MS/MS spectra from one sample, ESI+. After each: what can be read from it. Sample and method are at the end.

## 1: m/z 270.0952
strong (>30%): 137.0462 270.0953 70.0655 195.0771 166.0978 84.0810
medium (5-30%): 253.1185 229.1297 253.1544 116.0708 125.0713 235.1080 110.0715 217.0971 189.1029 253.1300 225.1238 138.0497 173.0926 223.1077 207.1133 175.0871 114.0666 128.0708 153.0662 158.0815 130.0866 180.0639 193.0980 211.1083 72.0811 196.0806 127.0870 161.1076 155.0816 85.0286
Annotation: Small ions: 130.0866 C6H12NO2+, 127.0870 C6H11N2O+, 125.0713 C6H9N2O+, 116.0708 C5H10NO2+, 85.0286 C4H5O2+, 84.0810 C5H10N+, 72.0811 C4H10N+, 70.0655 C4H8N+. Possible markers: 84.0810 (lysine or pipecolate immonium), 70.0655 (proline immonium). Formula: undetermined. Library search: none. Elutes at 0.4 min.

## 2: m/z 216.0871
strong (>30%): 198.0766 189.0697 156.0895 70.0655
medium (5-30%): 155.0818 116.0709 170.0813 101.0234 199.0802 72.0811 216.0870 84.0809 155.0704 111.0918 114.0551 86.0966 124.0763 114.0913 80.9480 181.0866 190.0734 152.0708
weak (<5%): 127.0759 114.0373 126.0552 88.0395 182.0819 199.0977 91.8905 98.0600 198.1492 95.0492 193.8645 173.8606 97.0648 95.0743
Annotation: Tentatively Succinyl-L-proline, O=C(O)CCC(=O)N1CCCC1C(=O)O (C9H13NO5, [M+H]+). Elutes at 0.7 min.
Possible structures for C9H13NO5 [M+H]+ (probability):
  Succinyl-L-proline, O=C(O)CCC(=O)N1CCCC1C(=O)O (0.56)
  none of these (0.44)
Peaks:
  70.0655: C4H8N+
  72.0811: C4H10N+
  84.0809: C5H10N+
  86.0966: C5H12N+
  88.0395: C3H6NO2+
  95.0492: C6H7O+
  98.0600: C5H8NO+
  101.0234: C4H5O3+
  114.0551: C5H8NO2+
  114.0913: C6H12NO+
  116.0709: C5H10NO2+
  124.0763: C7H10NO+ (C2H4O4 lost)
  126.0552: C6H8NO2+ (C3H6O3 lost)
  127.0759: C7H11O2+ (C2H3NO3 lost)
  152.0708: C8H10NO2+ (CH2O2 + H2O lost)
  155.0704: C8H11O3+ (CH3NO2 lost)
  170.0813: C8H12NO3+ (CH2O2 lost)
  198.0766: C9H12NO4+ (H2O lost)
  216.0870: C9H14NO5+ precursor

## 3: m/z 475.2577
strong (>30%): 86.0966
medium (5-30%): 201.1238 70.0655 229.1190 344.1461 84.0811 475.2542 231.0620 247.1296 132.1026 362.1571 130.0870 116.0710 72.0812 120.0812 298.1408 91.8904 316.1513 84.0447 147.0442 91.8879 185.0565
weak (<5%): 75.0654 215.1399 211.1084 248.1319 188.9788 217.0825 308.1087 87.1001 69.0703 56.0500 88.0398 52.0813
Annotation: Small ions: 132.1026 C6H14NO2+, 130.0870 C6H12NO2+, 120.0812 C8H10N+, 116.0710 C5H10NO2+, 86.0966 C5H12N+, 84.0811 C5H10N+, 84.0447 C4H6NO+, 72.0812 C4H10N+, 70.0655 C4H8N+. Possible markers: 86.0966 (leucine or isoleucine immonium), 84.0811 (lysine or pipecolate immonium), 70.0655 (proline immonium). Formula: undetermined. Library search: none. Elutes at 2.3 min.

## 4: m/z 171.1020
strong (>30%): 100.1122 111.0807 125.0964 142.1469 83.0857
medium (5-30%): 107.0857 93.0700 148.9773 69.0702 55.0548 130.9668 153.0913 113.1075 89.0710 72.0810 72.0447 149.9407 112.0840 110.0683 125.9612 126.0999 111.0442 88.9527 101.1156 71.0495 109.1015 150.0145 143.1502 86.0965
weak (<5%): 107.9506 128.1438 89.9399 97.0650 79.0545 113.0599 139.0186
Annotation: C9H15O3+; most likely C9H14O3 as [M+H]+. No structure assigned. Elutes at 2.4 min.
Peaks:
  55.0548: C4H7+
  69.0702: C5H9+
  71.0495: C4H7O+
  83.0857: C6H11+ (C3H4O3 lost)
  93.0700: C7H9+ (C2H6O3 lost)
  107.0857: C8H11+ (CH2O2 + H2O lost)
  109.1015: C8H13+ (CH2O3 lost)
  111.0442: C6H7O2+ (C3H8O lost)
  111.0807: C7H11O+ (C2H4O2 lost)
  125.0964: C8H13O+ (CH2O2 lost)
  153.0913: C9H13O2+ (H2O lost)

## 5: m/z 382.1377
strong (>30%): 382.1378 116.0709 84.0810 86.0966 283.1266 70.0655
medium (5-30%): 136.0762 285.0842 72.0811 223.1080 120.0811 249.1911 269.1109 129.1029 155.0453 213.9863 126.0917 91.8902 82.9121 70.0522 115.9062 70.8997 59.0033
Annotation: Tentative composition C15H25KN3O6+. Another ion of the same compound would help confirm this. Elutes at 2.5 min.
Peaks:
  70.0655: C4H8N+
  72.0811: C4H10N+
  84.0810: C5H10N+
  86.0966: C5H12N+
  116.0709: C5H10NO2+
  120.0811: C8H10N+
  126.0917: C7H12NO+
  129.1029: C6H13N2O+
  136.0762: C8H10NO+
  155.0453: C6H7N2O3+
  213.9863: C4H5KN3O5+
  223.1080: C11H15N2O3+
  285.0842: C10H18KN2O5+ (C5H7NO lost)
  382.1378: C15H25KN3O6+ precursor

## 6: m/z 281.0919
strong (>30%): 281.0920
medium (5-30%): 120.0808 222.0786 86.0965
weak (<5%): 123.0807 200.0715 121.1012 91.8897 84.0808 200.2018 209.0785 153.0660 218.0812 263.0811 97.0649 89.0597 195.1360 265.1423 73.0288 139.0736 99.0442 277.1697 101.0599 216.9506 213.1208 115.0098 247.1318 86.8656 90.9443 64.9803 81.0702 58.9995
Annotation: Neutral losses: H2O to 263.0811. Candidate ion formulas, none certain: C16H13N2O3+ (73% of fragment height). If right, neutral C16H12N2O3, [M+H]+. If C16H13N2O3+: fragment formulas: 263.0811 C16H11N2O2+, 200.0715 C12H10NO2+, 99.0442 C5H7O2+, 73.0288 C3H5O2+. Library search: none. Elutes at 2.6 min.

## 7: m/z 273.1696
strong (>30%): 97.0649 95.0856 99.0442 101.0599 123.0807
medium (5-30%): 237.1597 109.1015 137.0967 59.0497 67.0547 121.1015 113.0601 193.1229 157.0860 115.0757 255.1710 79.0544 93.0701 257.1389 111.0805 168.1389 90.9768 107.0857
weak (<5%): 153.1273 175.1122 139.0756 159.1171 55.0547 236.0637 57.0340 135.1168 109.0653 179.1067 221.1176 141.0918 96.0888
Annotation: Tentative composition C14H25O5+. Elutes at 3.2 min.
Peaks:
  59.0497: C3H7O+
  67.0547: C5H7+
  79.0544: C6H7+
  93.0701: C7H9+
  95.0856: C7H11+
  97.0649: C6H9O+
  99.0442: C5H7O2+
  101.0599: C5H9O2+
  107.0857: C8H11+
  109.1015: C8H13+
  111.0805: C7H11O+
  113.0601: C6H9O2+
  115.0757: C6H11O2+
  121.1015: C9H13+
  123.0807: C8H11O+
  137.0967: C9H13O+
  139.0756: C8H11O2+
  153.1273: C10H17O+
  157.0860: C8H13O3+
  159.1171: C12H15+
  175.1122: C12H15O+ (C2H10O4 lost)
  193.1229: C12H17O2+ (C2H8O3 lost)
  257.1389: C13H21O5+ (CH4 lost)

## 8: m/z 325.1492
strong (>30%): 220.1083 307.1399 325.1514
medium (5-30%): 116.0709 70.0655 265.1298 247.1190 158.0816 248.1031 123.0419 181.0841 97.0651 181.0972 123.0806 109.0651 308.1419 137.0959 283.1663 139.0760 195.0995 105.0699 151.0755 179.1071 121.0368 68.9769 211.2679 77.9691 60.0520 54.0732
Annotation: Tentative composition C14H21N4O5+. This scan alone may not settle the call. Elutes at 3.2 min.
Peaks:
  70.0655: C4H8N+
  97.0651: C6H9O+
  105.0699: C8H9+
  109.0651: C7H9O+
  116.0709: C5H10NO2+
  123.0806: C8H11O+
  137.0959: C9H13O+
  139.0760: C8H11O2+
  151.0755: C9H11O2+
  158.0816: C7H12NO3+
  179.1071: C11H15O2+
  181.0841: C8H11N3O2+•
  181.0972: C9H13N2O2+
  220.1083: C11H14N3O2+
  247.1190: C12H15N4O2+ (C2H6O3 lost)
  248.1031: C12H14N3O3+ (C2H7NO2 lost)
  265.1298: C12H17N4O3+ (C2H4O2 lost)
  307.1399: C14H19N4O4+ (H2O lost)
  325.1514: C14H21N4O5+ precursor

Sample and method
Sample origin: Mus musculus
Acquired on: Q Exactive
Material: feces
Treatment: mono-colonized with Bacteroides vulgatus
Dataset: Mono-Colonized GF Reporter Mice
